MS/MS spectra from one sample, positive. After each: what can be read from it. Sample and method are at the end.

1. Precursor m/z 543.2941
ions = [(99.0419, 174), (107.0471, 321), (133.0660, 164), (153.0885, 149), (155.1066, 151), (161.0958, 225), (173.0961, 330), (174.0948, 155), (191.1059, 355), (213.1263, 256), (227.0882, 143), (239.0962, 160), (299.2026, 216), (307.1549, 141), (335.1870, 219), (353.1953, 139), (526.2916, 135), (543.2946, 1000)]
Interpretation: Ion formula probably C31H43O8+. Retention 6.5 min.
Peak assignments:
  133.0660 C9H9O+
  155.1066 C9H15O2+
  161.0958 C11H13O+
  173.0961 C12H13O+
  191.1059 C12H15O2+
  213.1263 C15H17O+
  299.2026 C20H27O2+
  307.1549 C17H23O5+
  335.1870 C19H27O5+
  353.1953 C19H29O6+
  543.2946 precursor

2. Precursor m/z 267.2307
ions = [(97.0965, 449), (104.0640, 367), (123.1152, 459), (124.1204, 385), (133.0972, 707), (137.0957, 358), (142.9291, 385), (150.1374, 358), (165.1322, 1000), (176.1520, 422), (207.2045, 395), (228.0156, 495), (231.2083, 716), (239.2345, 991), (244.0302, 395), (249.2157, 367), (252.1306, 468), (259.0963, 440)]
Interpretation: Ion formula probably C17H31O2+. Some main peaks are unassigned, so the spectrum may be mixed. Retention 7.1 min.

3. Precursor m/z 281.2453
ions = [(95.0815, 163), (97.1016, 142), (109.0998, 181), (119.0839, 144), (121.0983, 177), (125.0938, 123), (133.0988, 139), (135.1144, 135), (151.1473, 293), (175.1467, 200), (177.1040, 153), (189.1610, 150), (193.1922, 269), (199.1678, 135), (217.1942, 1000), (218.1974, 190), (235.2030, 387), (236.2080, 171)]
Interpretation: Likely the lipid FA 16:2 ethyl ester (C18H32O2, [M+H]+). Retention 7.9 min.
Peak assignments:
  97.1016 C7H13+
  109.0998 C8H13+
  119.0839 C9H11+
  151.1473 C11H19+
  199.1678 C12H23O2+ loss of C6H10
  217.1942 C16H25+ loss of C2H8O2
  235.2030 C16H27O+ loss of C2H6O

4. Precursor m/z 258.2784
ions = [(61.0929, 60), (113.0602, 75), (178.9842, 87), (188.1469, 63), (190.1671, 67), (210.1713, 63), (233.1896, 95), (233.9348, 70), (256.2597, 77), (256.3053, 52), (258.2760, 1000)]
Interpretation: Ion formula probably C16H36NO+. This scan alone may not settle the call. Retention 8.9 min.

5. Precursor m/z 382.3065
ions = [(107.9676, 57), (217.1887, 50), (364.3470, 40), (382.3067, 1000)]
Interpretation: Ion formula probably C24H41NNaO+. This ion alone may not settle the call. Retention 9.8 min.

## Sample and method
Sample origin: Cyanobacteria
Mass spectrometer: maXis
Preparation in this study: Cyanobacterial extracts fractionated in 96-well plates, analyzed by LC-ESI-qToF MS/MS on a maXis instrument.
This injection: method: LC-ESI-qToF MS/MS, maXis
Title: Cyanobacteria
